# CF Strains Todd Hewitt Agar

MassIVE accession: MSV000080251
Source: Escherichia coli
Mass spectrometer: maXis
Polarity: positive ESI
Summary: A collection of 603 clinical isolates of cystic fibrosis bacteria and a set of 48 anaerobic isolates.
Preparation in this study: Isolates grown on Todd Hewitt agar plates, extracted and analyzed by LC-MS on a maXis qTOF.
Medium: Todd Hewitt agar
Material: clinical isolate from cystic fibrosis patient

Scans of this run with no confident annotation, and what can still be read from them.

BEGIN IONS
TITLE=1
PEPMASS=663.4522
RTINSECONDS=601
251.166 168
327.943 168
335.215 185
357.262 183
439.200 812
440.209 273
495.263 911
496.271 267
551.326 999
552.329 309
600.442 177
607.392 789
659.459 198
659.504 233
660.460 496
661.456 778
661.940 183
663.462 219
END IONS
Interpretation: Tentatively Tris(2,4-di-tert-butylphenyl)phosphate, CC(C)(C)c1ccc(OP(=O)(Oc2ccc(C(C)(C)C)cc2C(C)(C)C)Oc2ccc(C(C)(C)C)cc2C(C)(C)C)c(C(C)(C)C)c1 or a related isomer (C42H63O4P, [M+H]+).

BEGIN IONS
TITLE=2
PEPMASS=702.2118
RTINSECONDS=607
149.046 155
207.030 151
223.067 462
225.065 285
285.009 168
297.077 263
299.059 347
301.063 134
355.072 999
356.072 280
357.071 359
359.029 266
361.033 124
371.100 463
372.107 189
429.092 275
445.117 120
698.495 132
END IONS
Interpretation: Likely siloxane background ion. A better scan would help confirm this. (p = 0.93)

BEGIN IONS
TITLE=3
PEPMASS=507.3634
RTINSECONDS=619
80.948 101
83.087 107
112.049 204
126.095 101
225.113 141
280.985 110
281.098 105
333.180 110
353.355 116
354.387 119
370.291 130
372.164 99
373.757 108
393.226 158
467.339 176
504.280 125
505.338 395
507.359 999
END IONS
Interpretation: By mass alone: 112.049 C4H6N3O+.

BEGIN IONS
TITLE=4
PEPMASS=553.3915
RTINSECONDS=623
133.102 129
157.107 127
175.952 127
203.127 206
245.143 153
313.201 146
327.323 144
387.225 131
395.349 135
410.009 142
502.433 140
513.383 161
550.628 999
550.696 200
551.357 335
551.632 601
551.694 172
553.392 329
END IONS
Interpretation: By mass alone: 133.102 C10H13+.

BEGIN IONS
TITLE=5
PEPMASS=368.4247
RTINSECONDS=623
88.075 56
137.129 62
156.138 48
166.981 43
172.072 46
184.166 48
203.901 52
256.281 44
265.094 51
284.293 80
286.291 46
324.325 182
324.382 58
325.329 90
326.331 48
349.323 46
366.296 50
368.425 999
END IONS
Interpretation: Best ion formula, uncertain: C25H54N+.

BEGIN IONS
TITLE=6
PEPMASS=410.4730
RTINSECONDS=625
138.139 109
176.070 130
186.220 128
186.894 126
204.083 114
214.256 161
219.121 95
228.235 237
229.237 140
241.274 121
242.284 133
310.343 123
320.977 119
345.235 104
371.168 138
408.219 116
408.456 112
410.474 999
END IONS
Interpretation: Best ion formula, uncertain: C28H60N+.

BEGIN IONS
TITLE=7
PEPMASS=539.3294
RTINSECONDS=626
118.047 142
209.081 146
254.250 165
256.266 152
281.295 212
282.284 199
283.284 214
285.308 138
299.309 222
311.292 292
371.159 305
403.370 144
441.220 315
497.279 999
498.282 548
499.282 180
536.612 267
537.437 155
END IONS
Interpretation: Best ion formula, uncertain: C31H49NaO4P+. Another ion of the same compound would help confirm this. Some main peaks are unassigned, so the spectrum may be mixed.

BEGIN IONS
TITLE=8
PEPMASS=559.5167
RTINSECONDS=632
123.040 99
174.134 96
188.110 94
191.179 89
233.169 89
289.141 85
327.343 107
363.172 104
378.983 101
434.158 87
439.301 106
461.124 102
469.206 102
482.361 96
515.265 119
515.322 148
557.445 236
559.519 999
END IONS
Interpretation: Best ion formula, uncertain: C34H68N2NaO2+. Another ion of the same compound would help confirm this.

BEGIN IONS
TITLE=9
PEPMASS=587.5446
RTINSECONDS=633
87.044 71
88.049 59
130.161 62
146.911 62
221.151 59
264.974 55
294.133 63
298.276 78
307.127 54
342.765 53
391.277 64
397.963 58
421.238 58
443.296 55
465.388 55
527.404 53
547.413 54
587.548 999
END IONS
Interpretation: Best ion formula, uncertain: C36H72N2NaO2+. Another ion of the same compound would help confirm this.

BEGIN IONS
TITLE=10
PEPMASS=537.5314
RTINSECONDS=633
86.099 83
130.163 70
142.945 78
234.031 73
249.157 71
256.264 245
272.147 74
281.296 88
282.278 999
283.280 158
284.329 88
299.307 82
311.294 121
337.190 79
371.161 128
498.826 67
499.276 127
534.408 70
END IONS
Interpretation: Ion C34H69N2O2+, likely [M+H]+ of C34H68N2O2; structure open. A better scan would help confirm this. (p = 0.73).
Peak assignments: 256.264 C16H34NO+; 281.296 C18H37N2+; 282.278 C18H36NO+; 284.329 C19H42N+; 311.294 C20H39O2+
Possible structures for C34H68N2O2 [M+H]+ (probability): 19% N-[2-(hexadecanoylamino)ethyl]hexadecanamide, CCCCCCCCCCCCCCCC(=O)NCCNC(=O)CCCCCCCCCCCCCCC; 3% 2-hexyl-N-[2-(2-hexyldecanoylamino)ethyl]decanamide, CCCCCCCCC(CCCCCC)C(=O)NCCNC(=O)C(CCCCCC)CCCCCCCC; 78% not listed

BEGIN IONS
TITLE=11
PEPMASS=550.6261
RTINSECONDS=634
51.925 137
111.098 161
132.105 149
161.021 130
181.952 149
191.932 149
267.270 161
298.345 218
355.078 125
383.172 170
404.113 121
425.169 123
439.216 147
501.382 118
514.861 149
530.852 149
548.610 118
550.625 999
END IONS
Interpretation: Best ion formula, uncertain: C38H80N+. A better scan would help confirm this. Some main peaks are unassigned, so the spectrum may be mixed.

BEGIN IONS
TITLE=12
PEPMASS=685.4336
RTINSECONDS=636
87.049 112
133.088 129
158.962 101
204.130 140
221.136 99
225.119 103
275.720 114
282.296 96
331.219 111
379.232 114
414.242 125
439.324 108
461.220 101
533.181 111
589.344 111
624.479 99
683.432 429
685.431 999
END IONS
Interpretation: Best ion formula, uncertain: C42H63NaO4P+. Another ion of the same compound would help confirm this.

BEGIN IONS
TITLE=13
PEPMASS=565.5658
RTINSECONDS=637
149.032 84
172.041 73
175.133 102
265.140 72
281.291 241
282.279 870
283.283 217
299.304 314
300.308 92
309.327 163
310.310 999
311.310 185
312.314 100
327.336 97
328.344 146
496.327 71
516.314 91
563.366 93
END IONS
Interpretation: Likely N-[2-(hexadecanoylamino)ethyl]octadecanamide, CCCCCCCCCCCCCCCCCC(=O)NCCNC(=O)CCCCCCCCCCCCCCC or a close isomer (C36H72N2O2, [M+H]+). Class: Fatty Acyls. A better scan would help confirm this. (p = 0.73).
Peak assignments: 282.279 C18H36NO+; 299.304 C18H39N2O+; 309.327 C20H41N2+; 310.310 C20H40NO+; 327.336 C20H43N2O+
Possible structures for C36H72N2O2 [M+H]+ (probability): 73% N-[2-(hexadecanoylamino)ethyl]octadecanamide, CCCCCCCCCCCCCCCCCC(=O)NCCNC(=O)CCCCCCCCCCCCCCC; 27% not listed

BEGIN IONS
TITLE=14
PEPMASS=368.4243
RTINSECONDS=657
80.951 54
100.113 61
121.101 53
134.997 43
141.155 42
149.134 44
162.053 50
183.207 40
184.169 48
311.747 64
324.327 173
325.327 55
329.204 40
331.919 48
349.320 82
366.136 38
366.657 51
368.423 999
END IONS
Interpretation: Best ion formula, uncertain: C25H54N+.

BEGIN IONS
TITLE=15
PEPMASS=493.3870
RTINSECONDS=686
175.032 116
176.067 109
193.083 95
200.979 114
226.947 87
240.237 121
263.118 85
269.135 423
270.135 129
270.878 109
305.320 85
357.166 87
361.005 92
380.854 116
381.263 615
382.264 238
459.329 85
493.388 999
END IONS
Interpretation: Best ion formula, uncertain: C28H54NaO5+. A better scan would help confirm this.
